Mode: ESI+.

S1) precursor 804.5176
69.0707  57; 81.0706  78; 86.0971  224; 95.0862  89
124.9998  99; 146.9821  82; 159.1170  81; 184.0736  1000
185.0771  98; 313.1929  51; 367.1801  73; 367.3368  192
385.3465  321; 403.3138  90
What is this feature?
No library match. Formula: undetermined. Low-mass fragments fit 95.0862 C7H11+, 86.0971 C5H12N+, 81.0706 C6H9+, 69.0707 C5H9+. Observed at 14.2 min.

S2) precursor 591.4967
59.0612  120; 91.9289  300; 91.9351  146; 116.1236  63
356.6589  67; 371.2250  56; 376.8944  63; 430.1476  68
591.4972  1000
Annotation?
Best ion formula, uncertain: C35H68NaO5+. Another ion of the same compound would help confirm this. Observed at 14.0 min.

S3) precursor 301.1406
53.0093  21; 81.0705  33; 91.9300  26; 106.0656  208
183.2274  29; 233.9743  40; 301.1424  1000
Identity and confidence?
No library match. Formula: undetermined. Low-mass fragments fit 106.0656 C7H8N+, 81.0705 C6H9+. Observed at 13.6 min.

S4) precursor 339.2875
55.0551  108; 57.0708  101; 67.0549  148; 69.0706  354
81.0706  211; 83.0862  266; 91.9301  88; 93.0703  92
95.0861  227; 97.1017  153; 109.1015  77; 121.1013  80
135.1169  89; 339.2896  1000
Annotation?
Best ion formula, uncertain: C21H39O3+. This scan alone may not settle the call. Observed at 14.0 min.
Peak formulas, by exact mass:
- 55.0551 C4H7+
- 57.0708 C4H9+
- 67.0549 C5H7+
- 69.0706 C5H9+
- 81.0706 C6H9+
- 83.0862 C6H11+
- 93.0703 C7H9+
- 95.0861 C7H11+
- 97.1017 C7H13+
- 109.1015 C8H13+
- 121.1013 C9H13+
- 135.1169 C10H15+
- 339.2896 C21H39O3+ precursor

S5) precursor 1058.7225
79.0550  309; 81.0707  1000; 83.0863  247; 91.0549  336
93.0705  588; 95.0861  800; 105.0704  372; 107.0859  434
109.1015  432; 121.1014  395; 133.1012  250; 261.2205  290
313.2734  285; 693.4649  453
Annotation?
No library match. Formula: undetermined. Low-mass fragments fit 105.0704 C8H9+, 95.0861 C7H11+, 93.0705 C7H9+, 91.0549 C7H7+, 83.0863 C6H11+, 81.0707 C6H9+, 79.0550 C6H7+. Commonly read as 91.0549 (benzyl or tropylium), though other structures fit. Observed at 13.9 min.

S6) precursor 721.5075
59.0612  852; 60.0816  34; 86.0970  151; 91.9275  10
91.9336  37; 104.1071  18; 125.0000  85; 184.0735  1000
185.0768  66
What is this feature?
Best ion formula, uncertain: C44H70N2O4P+. Another ion of the same compound would help confirm this. Observed at 13.7 min.
Peak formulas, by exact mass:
- 59.0612 C2H7N2+
- 86.0970 C5H12N+
- 184.0735 C5H15NO4P+

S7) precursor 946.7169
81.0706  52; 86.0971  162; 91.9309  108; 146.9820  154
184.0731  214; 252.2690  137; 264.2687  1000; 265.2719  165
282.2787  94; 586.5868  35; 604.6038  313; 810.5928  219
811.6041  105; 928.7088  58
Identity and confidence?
Ion C52H100NO13+, likely [M+H]+ of C52H99NO13; structure open. Class: Sphingolipids. Observed at 13.8 min.
Peak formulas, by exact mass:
- 81.0706 C6H9+
- 86.0971 C5H12N+
- 252.2690 C17H34N+
- 264.2687 C18H34N+
- 282.2787 C18H36NO+
- 604.6038 C40H78NO2+
- 810.5928 C42H84NO13+
- 928.7088 C52H98NO12+ (H2O lost)

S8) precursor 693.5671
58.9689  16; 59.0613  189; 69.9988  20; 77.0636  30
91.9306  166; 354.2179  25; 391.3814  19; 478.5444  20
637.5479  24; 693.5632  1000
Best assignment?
Best ion formula, uncertain: C40H78NaO7+. Another ion of the same compound would help confirm this. Observed at 13.9 min.

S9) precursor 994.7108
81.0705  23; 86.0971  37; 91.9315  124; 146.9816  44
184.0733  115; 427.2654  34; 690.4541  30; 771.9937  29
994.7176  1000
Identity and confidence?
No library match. Formula: undetermined. Low-mass fragments fit 86.0971 C5H12N+, 81.0705 C6H9+. Observed at 13.8 min.

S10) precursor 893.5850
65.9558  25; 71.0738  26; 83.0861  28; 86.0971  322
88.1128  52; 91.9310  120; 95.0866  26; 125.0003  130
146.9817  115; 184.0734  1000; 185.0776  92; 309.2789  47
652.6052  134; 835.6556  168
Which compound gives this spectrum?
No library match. Formula: undetermined. Low-mass fragments fit 88.1128 C5H14N+, 86.0971 C5H12N+. Observed at 14.2 min.

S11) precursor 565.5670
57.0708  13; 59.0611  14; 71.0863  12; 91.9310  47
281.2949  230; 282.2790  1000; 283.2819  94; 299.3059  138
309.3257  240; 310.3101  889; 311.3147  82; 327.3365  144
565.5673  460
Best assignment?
Likely N-[2-(hexadecanoylamino)ethyl]octadecanamide, CCCCCCCCCCCCCCCCCC(=O)NCCNC(=O)CCCCCCCCCCCCCCC or a close isomer (C36H72N2O2, [M+H]+). Class: Fatty Acyls. Observed at 13.8 min.
Peak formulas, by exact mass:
- 281.2949 C18H37N2+
- 282.2790 C18H36NO+
- 299.3059 C18H39N2O+
- 309.3257 C20H41N2+
- 310.3101 C20H40NO+
- 327.3365 C20H43N2O+
- 565.5673 C36H73N2O2+ precursor
Possible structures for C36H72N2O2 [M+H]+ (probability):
- N-[2-(hexadecanoylamino)ethyl]octadecanamide, CCCCCCCCCCCCCCCCCC(=O)NCCNC(=O)CCCCCCCCCCCCCCC, p=0.73
- something else, p=0.27

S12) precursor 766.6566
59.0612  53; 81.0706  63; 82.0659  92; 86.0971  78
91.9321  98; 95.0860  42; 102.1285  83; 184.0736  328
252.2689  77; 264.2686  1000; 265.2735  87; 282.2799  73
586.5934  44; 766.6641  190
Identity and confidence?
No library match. Formula: undetermined. Low-mass fragments fit 102.1285 C6H16N+, 86.0971 C5H12N+, 82.0659 C5H8N+, 81.0706 C6H9+, 59.0612 C2H7N2+. Observed at 14.0 min.

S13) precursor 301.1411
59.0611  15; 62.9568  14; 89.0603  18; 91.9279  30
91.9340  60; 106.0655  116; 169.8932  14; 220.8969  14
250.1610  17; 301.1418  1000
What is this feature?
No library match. Formula: undetermined. Low-mass fragments fit 89.0603 C4H9O2+, 59.0611 C2H7N2+. Commonly read as 89.0603 (polyethylene glycol unit), though other structures fit. Observed at 14.3 min.

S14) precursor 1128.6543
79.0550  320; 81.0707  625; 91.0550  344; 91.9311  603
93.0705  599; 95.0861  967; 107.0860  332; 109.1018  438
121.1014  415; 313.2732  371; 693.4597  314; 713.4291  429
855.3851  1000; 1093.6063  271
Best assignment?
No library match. Formula: undetermined. Low-mass fragments fit 109.1018 C8H13+, 107.0860 C8H11+, 95.0861 C7H11+, 93.0705 C7H9+, 91.0550 C7H7+, 81.0707 C6H9+, 79.0550 C6H7+. Commonly read as 91.0550 (benzyl or tropylium), though other structures fit. Observed at 14.0 min.

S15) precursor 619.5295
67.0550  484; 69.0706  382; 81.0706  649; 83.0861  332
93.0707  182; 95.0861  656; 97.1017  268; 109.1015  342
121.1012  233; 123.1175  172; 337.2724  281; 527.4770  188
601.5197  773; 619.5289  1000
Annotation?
Ion C39H71O5+, likely [M+H]+ of C39H70O5; structure open. Observed at 13.6 min.
Peak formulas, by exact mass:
- 67.0550 C5H7+
- 69.0706 C5H9+
- 81.0706 C6H9+
- 83.0861 C6H11+
- 93.0707 C7H9+
- 95.0861 C7H11+
- 97.1017 C7H13+
- 109.1015 C8H13+
- 121.1012 C9H13+
- 123.1175 C9H15+
- 337.2724 C21H37O3+
- 601.5197 C39H69O4+ (H2O lost)
- 619.5289 C39H71O5+ precursor

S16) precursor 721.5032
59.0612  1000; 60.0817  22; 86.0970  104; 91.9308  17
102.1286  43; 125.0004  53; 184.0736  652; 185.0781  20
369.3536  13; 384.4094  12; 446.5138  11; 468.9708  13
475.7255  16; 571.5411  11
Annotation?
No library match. Formula: undetermined. Low-mass fragments fit 86.0970 C5H12N+, 59.0612 C2H7N2+. Observed at 14.2 min.

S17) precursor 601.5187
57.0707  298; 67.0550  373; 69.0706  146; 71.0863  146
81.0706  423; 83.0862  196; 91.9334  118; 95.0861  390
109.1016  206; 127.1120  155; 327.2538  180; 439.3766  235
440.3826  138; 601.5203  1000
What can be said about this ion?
Ion C39H69O4+, likely [M+H-H2O]+ of C39H70O5; structure open. Class: Glycerolipids. Observed at 13.6 min.
Peak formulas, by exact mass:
- 57.0707 C4H9+
- 67.0550 C5H7+
- 69.0706 C5H9+
- 71.0863 C5H11+
- 81.0706 C6H9+
- 83.0862 C6H11+
- 95.0861 C7H11+
- 109.1016 C8H13+
- 127.1120 C8H15O+
- 327.2538 C19H35O4+
- 439.3766 C27H51O4+
- 601.5203 C39H69O4+ precursor

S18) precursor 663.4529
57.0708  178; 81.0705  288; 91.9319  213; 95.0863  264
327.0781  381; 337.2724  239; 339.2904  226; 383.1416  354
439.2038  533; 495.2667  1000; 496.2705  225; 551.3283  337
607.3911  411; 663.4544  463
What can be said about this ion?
Likely Tris(2,4-di-tert-butylphenyl)phosphate, CC(C)(C)c1ccc(OP(=O)(Oc2ccc(C(C)(C)C)cc2C(C)(C)C)Oc2ccc(C(C)(C)C)cc2C(C)(C)C)c(C(C)(C)C)c1 or a close isomer (C42H63O4P, [M+H]+). Class: Organic phosphoric acids and derivatives. Observed at 13.6 min.
Peak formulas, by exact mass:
- 57.0708 C4H9+
- 81.0705 C6H9+
- 95.0863 C7H11+
- 327.0781 C18H16O4P+
- 383.1416 C22H24O4P+
- 439.2038 C26H32O4P+
- 495.2667 C30H40O4P+
- 551.3283 C34H48O4P+
- 607.3911 C38H56O4P+ (C4H8 lost)
- 663.4544 C42H64O4P+ precursor
Possible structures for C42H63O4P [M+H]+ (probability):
- Tris(2,4-di-tert-butylphenyl)phosphate, CC(C)(C)c1ccc(OP(=O)(Oc2ccc(C(C)(C)C)cc2C(C)(C)C)Oc2ccc(C(C)(C)C)cc2C(C)(C)C)c(C(C)(C)C)c1, p=0.39
- something else, p=0.61

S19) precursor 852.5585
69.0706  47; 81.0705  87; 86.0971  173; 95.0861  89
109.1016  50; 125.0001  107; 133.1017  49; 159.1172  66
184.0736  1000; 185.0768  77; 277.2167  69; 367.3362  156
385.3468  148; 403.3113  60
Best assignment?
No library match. Formula: undetermined. Low-mass fragments fit 95.0861 C7H11+, 86.0971 C5H12N+, 81.0705 C6H9+. Observed at 14.2 min.

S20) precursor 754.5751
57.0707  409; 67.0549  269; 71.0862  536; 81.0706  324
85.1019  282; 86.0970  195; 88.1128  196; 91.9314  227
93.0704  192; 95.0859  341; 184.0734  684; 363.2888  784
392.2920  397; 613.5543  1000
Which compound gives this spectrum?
Best ion formula, uncertain: C43H81NO7P+. Class: Glycerophospholipids. Observed at 13.6 min.
Peak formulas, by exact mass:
- 57.0707 C4H9+
- 67.0549 C5H7+
- 71.0862 C5H11+
- 81.0706 C6H9+
- 85.1019 C6H13+
- 86.0970 C5H12N+
- 88.1128 C5H14N+
- 93.0704 C7H9+
- 95.0859 C7H11+
- 184.0734 C5H15NO4P+
- 363.2888 C23H39O3+
- 392.2920 C20H43NO4P+
- 613.5543 C41H73O3+

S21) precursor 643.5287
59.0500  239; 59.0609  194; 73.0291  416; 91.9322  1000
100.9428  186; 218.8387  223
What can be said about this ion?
Ion formula C39H72NaO5+; adduct and structure open. Another ion of the same compound would help confirm this. Observed at 14.1 min.

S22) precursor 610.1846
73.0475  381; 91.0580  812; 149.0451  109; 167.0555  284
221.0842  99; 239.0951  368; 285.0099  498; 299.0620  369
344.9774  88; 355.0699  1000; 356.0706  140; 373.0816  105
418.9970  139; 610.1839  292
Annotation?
Likely siloxane background ion. Observed at 13.7 min.

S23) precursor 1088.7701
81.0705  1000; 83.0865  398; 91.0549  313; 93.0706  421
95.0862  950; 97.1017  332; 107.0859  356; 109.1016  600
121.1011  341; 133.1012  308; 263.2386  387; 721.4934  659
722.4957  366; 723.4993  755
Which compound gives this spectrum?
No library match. Formula: undetermined. Low-mass fragments fit 109.1016 C8H13+, 97.1017 C7H13+, 95.0862 C7H11+, 93.0706 C7H9+, 91.0549 C7H7+, 83.0865 C6H11+, 81.0705 C6H9+. Commonly read as 91.0549 (benzyl or tropylium), though other structures fit. Observed at 14.2 min.

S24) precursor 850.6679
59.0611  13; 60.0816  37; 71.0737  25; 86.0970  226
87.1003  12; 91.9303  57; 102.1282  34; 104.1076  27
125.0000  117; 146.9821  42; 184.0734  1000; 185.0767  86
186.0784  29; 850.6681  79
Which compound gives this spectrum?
Likely the lipid PC O-42:5 (C50H92NO7P, [M+H]+). Observed at 13.8 min.
Peak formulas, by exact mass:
- 86.0970 C5H12N+
- 125.0000 C2H6O4P+
- 184.0734 C5H15NO4P+
- 850.6681 C50H93NO7P+ precursor

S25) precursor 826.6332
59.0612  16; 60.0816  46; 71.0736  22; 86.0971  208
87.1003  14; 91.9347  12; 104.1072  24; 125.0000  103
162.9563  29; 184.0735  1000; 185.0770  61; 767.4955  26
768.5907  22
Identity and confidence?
Best ion formula, uncertain: C47H89NO8P+. Observed at 13.6 min.
Peak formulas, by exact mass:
- 60.0816 C3H10N+
- 86.0971 C5H12N+
- 125.0000 C2H6O4P+
- 184.0735 C5H15NO4P+

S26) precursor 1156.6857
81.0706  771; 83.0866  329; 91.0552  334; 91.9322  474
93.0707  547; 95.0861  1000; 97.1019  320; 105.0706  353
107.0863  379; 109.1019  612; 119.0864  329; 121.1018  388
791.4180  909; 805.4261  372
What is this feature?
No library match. Formula: undetermined. Low-mass fragments fit 121.1018 C9H13+, 119.0864 C9H11+, 109.1019 C8H13+, 107.0863 C8H11+, 105.0706 C8H9+, 97.1019 C7H13+, 95.0861 C7H11+, 93.0707 C7H9+, 91.0552 C7H7+, 83.0866 C6H11+, 81.0706 C6H9+. Commonly read as 91.0552 (benzyl or tropylium), though other structures fit. Observed at 14.0 min.

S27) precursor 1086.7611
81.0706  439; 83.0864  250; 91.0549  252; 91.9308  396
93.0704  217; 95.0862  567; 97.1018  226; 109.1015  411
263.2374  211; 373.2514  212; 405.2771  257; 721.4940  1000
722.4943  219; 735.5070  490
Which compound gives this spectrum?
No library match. Formula: undetermined. Low-mass fragments fit 97.1018 C7H13+, 95.0862 C7H11+, 93.0704 C7H9+, 91.0549 C7H7+, 83.0864 C6H11+, 81.0706 C6H9+. Commonly read as 91.0549 (benzyl or tropylium), though other structures fit. Observed at 14.2 min.

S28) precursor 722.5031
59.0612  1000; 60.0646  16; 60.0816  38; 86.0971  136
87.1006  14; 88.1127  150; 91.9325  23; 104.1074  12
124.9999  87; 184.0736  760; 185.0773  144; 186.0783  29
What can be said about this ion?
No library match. Formula: undetermined. Low-mass fragments fit 88.1127 C5H14N+, 86.0971 C5H12N+, 59.0612 C2H7N2+. Observed at 13.7 min.

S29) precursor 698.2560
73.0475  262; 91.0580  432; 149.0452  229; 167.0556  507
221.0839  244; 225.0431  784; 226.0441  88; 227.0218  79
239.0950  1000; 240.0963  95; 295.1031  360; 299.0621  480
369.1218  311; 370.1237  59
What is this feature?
Likely siloxane background ion. Observed at 13.9 min.

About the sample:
Source: Homo sapiens
Mass spectrometer: Q-Exactive
Preparation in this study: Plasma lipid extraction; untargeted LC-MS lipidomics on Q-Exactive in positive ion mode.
Clinical group: early-stage lung cancer
Material: plasma
Method: positive mode LC-MS, Q-Exactive
Project: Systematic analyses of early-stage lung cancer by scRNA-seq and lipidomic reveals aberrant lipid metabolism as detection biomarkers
